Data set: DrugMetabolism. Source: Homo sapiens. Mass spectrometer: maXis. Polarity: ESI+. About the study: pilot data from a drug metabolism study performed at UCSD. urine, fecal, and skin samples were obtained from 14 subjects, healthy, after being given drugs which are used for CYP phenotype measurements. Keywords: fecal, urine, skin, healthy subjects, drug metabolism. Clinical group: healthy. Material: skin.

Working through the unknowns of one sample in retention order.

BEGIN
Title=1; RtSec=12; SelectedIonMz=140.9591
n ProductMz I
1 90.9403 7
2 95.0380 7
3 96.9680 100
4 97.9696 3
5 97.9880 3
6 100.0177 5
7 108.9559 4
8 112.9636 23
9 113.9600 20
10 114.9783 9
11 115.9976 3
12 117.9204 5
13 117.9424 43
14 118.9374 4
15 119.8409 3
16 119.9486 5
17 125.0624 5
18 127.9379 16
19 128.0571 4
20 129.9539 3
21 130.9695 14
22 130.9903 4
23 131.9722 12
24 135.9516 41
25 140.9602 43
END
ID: Likely inorganic or metal-containing ion.

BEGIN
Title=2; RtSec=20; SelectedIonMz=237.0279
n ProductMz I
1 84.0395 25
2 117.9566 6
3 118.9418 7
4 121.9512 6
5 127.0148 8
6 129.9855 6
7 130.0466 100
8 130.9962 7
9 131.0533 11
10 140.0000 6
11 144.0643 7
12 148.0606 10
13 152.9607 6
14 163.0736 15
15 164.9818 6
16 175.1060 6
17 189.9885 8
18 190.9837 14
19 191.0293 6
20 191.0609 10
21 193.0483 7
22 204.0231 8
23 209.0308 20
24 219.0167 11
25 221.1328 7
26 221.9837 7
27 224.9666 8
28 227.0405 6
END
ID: Neutral losses: H2O to 219.0167, CO to 209.0308, C2H6O to 190.9837.

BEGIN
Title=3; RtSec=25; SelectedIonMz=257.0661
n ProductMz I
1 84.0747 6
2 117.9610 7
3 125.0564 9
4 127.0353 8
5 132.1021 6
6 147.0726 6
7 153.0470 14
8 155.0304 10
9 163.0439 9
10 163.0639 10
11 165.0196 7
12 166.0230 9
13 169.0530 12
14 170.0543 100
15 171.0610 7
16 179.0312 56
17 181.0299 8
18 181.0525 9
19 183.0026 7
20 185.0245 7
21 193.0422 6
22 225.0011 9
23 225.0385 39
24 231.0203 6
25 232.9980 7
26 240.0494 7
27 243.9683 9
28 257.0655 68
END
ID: Ion formula C11H13O7+; adduct and structure open. This scan alone may not settle the call.

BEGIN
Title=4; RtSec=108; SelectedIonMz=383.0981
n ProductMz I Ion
1 184.0974 6
2 185.0350 6
3 198.0317 7
4 204.9989 6 C6H5O8+
5 225.1112 30 C12H17O4+
6 229.0953 5
7 242.0739 9
8 267.0164 8
9 285.0349 6
10 286.9950 8
11 299.0050 8
12 301.0526 10
13 304.0882 6
14 305.2119 7
15 310.9028 6
16 312.9923 6
17 317.0643 9
18 318.0033 5
19 324.9305 5
20 329.1094 5
21 343.0700 6
22 360.0237 6
23 383.0959 100 C15H20NaO10+ precursor
END
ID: Best ion formula, uncertain: C15H20NaO10+. This scan alone may not settle the call.

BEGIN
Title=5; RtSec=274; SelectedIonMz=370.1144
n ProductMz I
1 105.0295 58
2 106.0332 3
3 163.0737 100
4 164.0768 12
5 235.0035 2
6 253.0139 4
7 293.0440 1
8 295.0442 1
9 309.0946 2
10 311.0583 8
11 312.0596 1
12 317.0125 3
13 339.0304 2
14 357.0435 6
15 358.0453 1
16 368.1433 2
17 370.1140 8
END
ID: Unassigned.

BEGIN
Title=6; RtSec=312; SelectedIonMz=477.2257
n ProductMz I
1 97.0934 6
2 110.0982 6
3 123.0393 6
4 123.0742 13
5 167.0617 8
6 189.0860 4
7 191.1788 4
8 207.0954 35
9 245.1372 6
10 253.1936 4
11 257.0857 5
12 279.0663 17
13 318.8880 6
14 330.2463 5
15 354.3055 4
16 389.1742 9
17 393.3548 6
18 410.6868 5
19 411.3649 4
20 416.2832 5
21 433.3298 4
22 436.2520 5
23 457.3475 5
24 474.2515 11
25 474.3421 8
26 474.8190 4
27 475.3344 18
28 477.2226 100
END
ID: Best ion formula, uncertain: C27H34NaO6+. This scan alone may not settle the call.

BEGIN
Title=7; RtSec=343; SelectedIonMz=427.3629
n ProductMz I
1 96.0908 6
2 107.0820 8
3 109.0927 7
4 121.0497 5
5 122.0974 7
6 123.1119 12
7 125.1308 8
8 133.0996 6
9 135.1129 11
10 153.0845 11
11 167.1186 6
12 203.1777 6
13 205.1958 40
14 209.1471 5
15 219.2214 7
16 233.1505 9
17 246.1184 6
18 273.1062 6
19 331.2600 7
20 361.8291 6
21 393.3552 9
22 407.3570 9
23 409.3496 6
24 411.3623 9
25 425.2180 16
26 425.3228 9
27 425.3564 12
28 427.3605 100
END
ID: Neutral losses: H2O to 409.3496, HF to 407.3570. By mass alone: 167.1186 C9H15N2O+, 125.1308 C9H17+, 122.0974 C8H12N+.

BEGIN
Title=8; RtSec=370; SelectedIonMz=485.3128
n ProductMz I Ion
1 81.0665 17
2 89.0552 14
3 97.1004 6 C7H13+
4 109.0987 5
5 119.0857 5 C9H11+
6 133.0864 12 C6H13O3+
7 149.1019 5
8 163.1095 6 C11H15O+
9 190.0061 6
10 195.1227 54 C8H19O5+
11 196.1409 5
12 212.0280 5
13 299.2992 5
14 323.1134 6
15 405.3555 100 C23H49O5+ loss of SO3
16 406.3584 18
17 407.3525 6
18 414.3838 5
19 440.3098 5
20 441.2699 6
21 441.2940 6
22 442.3015 8
23 453.3208 7
24 465.4203 6
25 466.2784 6
26 482.2880 7
27 482.3798 12
28 483.2345 6
END
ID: Tentatively CCCCCCCCCCCCCCCOCCOCCOCCOCCOS(=O)(=O)O or a related isomer (C23H48O8S, [M+H]+). Likely class: Organic sulfuric acids and derivatives. Another ion of the same compound would help confirm this.

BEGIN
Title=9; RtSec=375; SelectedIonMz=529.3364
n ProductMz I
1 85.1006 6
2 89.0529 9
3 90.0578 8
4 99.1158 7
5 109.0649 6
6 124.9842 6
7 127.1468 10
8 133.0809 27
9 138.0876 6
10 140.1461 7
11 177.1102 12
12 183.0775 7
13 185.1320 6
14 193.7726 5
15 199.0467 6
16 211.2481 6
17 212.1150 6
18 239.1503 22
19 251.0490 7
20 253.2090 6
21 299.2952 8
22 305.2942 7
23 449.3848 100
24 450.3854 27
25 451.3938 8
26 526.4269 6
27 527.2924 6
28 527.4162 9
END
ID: By mass alone: 127.1468 C9H19+, 99.1158 C7H15+, 85.1006 C6H13+.

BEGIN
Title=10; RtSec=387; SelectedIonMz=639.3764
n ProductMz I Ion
1 133.0832 3
2 185.1270 1
3 195.0997 2
4 211.0925 3
5 220.1609 2
6 221.1527 2
7 297.1367 2
8 308.2249 1
9 309.2581 1
10 311.2850 2
11 325.1969 3
12 337.1447 2
13 346.3527 2
14 389.2869 1
15 415.1248 1
16 423.3618 1
17 427.3793 1
18 456.1727 1
19 460.3518 1
20 489.0406 1
21 556.8705 1
22 559.4190 100 C29H60NaO8+ loss of SO3
23 560.4194 30
24 561.4199 2
25 562.1879 1
26 618.4340 2
27 636.4638 4
28 637.4966 3
END
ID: C29H60NaO11S+; most likely C29H60O11S as [M+Na]+. No structure assigned. Likely class: Organic sulfuric acids and derivatives.
Ranked candidates for C29H60O11S [M+Na]+: CCCCCCCCCCCCCCCOCCOCCOCCOCCOCCOCCOCCOS(=O)(=O)O (in silico) 20% | not listed 80%

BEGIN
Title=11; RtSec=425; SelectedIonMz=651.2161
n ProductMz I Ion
1 143.0737 7
2 175.1230 9
3 186.1284 7
4 221.1987 9
5 252.2677 7
6 264.2696 17
7 265.0826 7
8 267.1548 6 C13H24NaO4+
9 274.2763 9
10 287.0288 8
11 305.0891 6 C21H14NaO+
12 311.1508 6 C16H23O6+
13 337.0424 8
14 337.1074 100
15 338.1113 42
16 339.1044 11
17 369.2281 6
18 385.2365 7
19 405.2233 6
20 423.2621 8
21 424.4275 6
22 573.3970 7
23 584.0192 8
24 622.0253 12
25 647.5132 6
26 648.5604 8
27 649.4521 6
28 649.5370 7
END
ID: Best ion formula, uncertain: C36H36NaO10+. This scan alone may not settle the call.
